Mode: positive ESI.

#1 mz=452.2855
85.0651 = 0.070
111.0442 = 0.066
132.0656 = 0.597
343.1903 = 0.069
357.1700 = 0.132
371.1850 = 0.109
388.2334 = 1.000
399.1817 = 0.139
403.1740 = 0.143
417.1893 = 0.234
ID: Small ions: 132.0656 C5H10NO3+, 111.0442 C6H7O2+, 85.0651 C5H9O+. RT 7.3 min.

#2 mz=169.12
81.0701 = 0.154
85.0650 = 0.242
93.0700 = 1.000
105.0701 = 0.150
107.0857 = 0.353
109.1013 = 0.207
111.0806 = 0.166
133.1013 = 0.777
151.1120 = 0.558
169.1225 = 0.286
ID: Small ions: 111.0806 C7H11O+, 93.0700 C7H9+. RT 6.5 min.

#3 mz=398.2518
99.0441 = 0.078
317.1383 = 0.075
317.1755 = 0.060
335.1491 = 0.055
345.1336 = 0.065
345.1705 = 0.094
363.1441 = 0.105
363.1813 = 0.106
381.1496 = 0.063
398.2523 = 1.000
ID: Small ions: 99.0441 C5H7O2+. RT 6.0 min.

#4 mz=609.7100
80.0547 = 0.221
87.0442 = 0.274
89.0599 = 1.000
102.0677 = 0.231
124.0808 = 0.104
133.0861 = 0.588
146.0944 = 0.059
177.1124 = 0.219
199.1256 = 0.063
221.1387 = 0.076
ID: Small ions: 133.0861 C6H13O3+, 89.0599 C4H9O2+, 87.0442 C4H7O2+. RT 7.4 min.

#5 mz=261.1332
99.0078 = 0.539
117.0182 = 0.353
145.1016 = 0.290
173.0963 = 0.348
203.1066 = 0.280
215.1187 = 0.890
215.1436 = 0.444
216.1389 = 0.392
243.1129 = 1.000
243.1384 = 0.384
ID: Small ions: 145.1016 C11H13+, 99.0078 C4H3O3+. RT 6.8 min.

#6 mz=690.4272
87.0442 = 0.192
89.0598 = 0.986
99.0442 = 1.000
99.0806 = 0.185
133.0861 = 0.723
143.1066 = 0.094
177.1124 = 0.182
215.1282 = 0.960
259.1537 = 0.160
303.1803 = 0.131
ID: Small ions: 143.1066 C8H15O2+, 133.0861 C6H13O3+, 99.0806 C6H11O+, 99.0442 C5H7O2+, 89.0598 C4H9O2+, 87.0442 C4H7O2+. RT 6.9 min.

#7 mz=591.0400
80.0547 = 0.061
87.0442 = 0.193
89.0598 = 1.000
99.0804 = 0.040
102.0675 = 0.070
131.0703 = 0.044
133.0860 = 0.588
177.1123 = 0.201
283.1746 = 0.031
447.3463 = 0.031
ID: Small ions: 133.0860 C6H13O3+, 89.0598 C4H9O2+, 87.0442 C4H7O2+. RT 6.5 min.

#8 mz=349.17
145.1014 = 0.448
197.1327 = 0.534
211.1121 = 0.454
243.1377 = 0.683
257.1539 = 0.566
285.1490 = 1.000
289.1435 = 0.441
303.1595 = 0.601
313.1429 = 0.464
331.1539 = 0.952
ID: Likely calcium adduct ion: CaC15H32NO3Cl+. Estimated probability 0.51. RT 6.0 min.

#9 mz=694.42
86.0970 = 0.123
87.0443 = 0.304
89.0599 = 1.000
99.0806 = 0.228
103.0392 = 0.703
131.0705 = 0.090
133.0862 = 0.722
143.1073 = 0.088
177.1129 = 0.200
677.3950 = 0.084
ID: Small ions: 143.1073 C8H15O2+, 133.0862 C6H13O3+, 131.0705 C6H11O3+, 103.0392 C4H7O3+, 99.0806 C6H11O+, 89.0599 C4H9O2+, 87.0443 C4H7O2+, 86.0970 C5H12N+. RT 5.7 min.

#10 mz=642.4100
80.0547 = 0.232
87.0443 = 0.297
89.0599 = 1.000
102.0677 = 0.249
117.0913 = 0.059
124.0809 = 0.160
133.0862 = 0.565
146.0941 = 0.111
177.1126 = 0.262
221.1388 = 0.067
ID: Small ions: 133.0862 C6H13O3+, 117.0913 C6H13O2+, 89.0599 C4H9O2+, 87.0443 C4H7O2+. RT 7.8 min.

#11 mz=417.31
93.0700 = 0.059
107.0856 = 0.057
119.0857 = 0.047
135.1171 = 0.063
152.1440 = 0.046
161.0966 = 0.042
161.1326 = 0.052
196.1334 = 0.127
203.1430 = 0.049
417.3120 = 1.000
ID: Small ions: 161.1326 C12H17+, 152.1440 C10H18N+, 135.1171 C10H15+, 119.0857 C9H11+, 107.0856 C8H11+, 93.0700 C7H9+. RT 5.6 min.

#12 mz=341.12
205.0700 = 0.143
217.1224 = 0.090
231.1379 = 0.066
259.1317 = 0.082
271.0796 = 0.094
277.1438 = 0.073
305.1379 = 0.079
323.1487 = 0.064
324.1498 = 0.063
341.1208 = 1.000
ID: Unassigned. RT 5.9 min.

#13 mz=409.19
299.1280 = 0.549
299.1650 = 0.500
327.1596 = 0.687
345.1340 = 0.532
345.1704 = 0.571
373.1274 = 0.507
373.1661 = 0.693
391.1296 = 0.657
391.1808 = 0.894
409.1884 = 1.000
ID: Likely calcium adduct ion: CaC17H36NO5Cl+. A better scan would help confirm this. Estimated probability 0.69. RT 5.2 min.

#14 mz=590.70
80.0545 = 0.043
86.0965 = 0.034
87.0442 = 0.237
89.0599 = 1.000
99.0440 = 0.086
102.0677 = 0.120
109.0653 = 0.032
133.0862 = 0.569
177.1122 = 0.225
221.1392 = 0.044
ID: Small ions: 133.0862 C6H13O3+, 99.0440 C5H7O2+, 89.0599 C4H9O2+, 87.0442 C4H7O2+. RT 6.5 min.

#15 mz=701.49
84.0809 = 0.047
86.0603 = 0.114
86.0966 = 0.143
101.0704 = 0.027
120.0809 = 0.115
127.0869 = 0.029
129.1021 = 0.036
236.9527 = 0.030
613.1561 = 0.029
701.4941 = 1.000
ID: Small ions: 127.0869 C6H11N2O+, 120.0809 C8H10N+, 101.0704 C4H9N2O+, 86.0966 C5H12N+, 86.0603 C4H8NO+, 84.0809 C5H10N+. RT 5.2 min.

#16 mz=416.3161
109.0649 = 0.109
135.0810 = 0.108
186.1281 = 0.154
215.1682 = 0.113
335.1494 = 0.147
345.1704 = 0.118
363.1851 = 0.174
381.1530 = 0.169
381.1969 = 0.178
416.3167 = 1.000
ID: Small ions: 135.0810 C9H11O+, 109.0649 C7H9O+. RT 6.2 min.

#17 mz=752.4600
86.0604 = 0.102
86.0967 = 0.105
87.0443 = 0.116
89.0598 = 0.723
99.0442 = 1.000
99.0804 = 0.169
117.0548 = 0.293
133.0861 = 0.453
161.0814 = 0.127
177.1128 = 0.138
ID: Small ions: 133.0861 C6H13O3+, 117.0548 C5H9O3+, 99.0804 C6H11O+, 99.0442 C5H7O2+, 89.0598 C4H9O2+, 87.0443 C4H7O2+, 86.0967 C5H12N+, 86.0604 C4H8NO+. RT 6.0 min.

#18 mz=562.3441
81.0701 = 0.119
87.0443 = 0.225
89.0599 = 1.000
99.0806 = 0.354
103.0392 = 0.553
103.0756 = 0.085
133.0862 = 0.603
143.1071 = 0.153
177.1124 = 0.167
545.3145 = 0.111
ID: Small ions: 143.1071 C8H15O2+, 133.0862 C6H13O3+, 103.0756 C5H11O2+, 103.0392 C4H7O3+, 99.0806 C6H11O+, 89.0599 C4H9O2+, 87.0443 C4H7O2+, 81.0701 C6H9+. RT 5.3 min.

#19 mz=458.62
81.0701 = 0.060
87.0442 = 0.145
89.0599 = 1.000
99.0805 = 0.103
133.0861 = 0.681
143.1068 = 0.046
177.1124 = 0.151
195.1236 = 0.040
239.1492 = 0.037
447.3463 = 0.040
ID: Small ions: 133.0861 C6H13O3+, 99.0805 C6H11O+, 89.0599 C4H9O2+, 87.0442 C4H7O2+, 81.0701 C6H9+. RT 6.1 min.

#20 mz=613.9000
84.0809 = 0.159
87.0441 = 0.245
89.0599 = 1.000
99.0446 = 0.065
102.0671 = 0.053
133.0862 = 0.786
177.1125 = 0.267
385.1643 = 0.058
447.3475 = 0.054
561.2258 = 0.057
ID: Small ions: 133.0862 C6H13O3+, 99.0446 C5H7O2+, 89.0599 C4H9O2+, 87.0441 C4H7O2+, 84.0809 C5H10N+. RT 6.6 min.

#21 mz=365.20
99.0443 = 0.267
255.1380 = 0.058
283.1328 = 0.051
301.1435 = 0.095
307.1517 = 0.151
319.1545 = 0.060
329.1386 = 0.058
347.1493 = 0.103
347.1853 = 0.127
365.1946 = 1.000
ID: Small ions: 99.0443 C5H7O2+. RT 5.6 min.

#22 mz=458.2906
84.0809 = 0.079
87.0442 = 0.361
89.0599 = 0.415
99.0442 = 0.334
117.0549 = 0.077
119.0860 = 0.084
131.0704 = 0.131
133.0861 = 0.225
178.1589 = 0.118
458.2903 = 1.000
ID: Small ions: 133.0861 C6H13O3+, 131.0704 C6H11O3+, 119.0860 C9H11+, 117.0549 C5H9O3+, 99.0442 C5H7O2+, 89.0599 C4H9O2+, 87.0442 C4H7O2+, 84.0809 C5H10N+. RT 6.8 min.

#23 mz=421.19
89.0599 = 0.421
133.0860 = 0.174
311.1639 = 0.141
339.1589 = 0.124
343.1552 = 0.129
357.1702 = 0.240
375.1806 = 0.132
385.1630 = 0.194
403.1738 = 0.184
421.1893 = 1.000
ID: Small ions: 133.0860 C6H13O3+, 89.0599 C4H9O2+. RT 5.9 min.

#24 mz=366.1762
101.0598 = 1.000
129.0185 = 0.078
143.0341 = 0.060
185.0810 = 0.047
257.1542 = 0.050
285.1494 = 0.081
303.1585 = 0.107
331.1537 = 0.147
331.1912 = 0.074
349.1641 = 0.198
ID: Small ions: 143.0341 C6H7O4+, 129.0185 C5H5O4+, 101.0598 C5H9O2+. RT 6.9 min.

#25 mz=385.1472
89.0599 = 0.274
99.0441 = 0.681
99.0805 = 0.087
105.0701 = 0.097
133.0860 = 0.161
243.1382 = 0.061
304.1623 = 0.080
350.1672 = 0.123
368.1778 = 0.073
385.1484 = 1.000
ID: Small ions: 133.0860 C6H13O3+, 105.0701 C8H9+, 99.0805 C6H11O+, 99.0441 C5H7O2+, 89.0599 C4H9O2+. RT 5.9 min.

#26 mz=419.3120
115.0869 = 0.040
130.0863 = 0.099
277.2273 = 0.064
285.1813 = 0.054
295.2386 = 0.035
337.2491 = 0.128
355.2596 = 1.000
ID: Small ions: 130.0863 C6H12NO2+. RT 6.7 min.

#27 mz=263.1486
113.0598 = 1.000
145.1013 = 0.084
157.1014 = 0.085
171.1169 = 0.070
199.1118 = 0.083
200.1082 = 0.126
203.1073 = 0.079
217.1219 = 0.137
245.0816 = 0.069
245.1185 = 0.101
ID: Small ions: 157.1014 C12H13+, 113.0598 C6H9O2+. RT 5.0 min.

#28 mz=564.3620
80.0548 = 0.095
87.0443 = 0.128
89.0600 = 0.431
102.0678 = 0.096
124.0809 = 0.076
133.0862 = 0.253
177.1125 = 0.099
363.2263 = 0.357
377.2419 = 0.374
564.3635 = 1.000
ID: Small ions: 133.0862 C6H13O3+, 89.0600 C4H9O2+, 87.0443 C4H7O2+. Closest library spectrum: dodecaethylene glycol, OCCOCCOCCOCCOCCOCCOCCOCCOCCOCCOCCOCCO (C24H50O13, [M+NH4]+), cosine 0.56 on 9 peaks; too weak to name it. RT 7.6 min.

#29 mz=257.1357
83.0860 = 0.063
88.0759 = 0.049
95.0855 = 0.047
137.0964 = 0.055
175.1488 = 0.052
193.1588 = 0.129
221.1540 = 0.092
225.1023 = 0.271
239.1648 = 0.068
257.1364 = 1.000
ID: Small ions: 95.0855 C7H11+, 88.0759 C4H10NO+, 83.0860 C6H11+. RT 5.1 min.

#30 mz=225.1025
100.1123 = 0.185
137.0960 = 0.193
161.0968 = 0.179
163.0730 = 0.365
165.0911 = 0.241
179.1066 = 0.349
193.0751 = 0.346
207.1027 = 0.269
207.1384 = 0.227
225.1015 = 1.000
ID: Small ions: 137.0960 C9H13O+. RT 5.1 min.

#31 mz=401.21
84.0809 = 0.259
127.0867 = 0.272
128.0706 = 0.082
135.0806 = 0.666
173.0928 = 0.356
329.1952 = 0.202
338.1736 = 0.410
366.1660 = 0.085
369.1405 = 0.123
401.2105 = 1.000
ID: Small ions: 135.0806 C9H11O+, 128.0706 C6H10NO2+, 127.0867 C6H11N2O+, 84.0809 C5H10N+. RT 6.5 min.

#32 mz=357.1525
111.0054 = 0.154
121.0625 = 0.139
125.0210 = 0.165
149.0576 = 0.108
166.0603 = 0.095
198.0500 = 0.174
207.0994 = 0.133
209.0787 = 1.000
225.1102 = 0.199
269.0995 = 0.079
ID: No confident match or formula. RT 6.1 min.

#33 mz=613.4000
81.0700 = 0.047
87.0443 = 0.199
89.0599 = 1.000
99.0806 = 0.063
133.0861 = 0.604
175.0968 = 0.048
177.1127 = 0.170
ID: Small ions: 133.0861 C6H13O3+, 99.0806 C6H11O+, 89.0599 C4H9O2+, 87.0443 C4H7O2+. RT 6.6 min.

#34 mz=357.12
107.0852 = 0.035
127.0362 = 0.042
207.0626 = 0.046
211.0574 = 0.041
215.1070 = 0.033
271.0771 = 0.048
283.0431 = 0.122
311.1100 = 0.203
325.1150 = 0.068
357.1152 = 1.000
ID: Small ions: 107.0852 C8H11+. RT 5.8 min.

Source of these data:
Source given for the study: environmental samples
Instrument: Q Exactive
Study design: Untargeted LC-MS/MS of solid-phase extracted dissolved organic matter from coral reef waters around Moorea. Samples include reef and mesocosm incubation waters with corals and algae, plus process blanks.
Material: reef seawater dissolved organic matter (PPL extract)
Extract: solid-phase extraction (PPL)
Setting: coral reef, Moorea
Study: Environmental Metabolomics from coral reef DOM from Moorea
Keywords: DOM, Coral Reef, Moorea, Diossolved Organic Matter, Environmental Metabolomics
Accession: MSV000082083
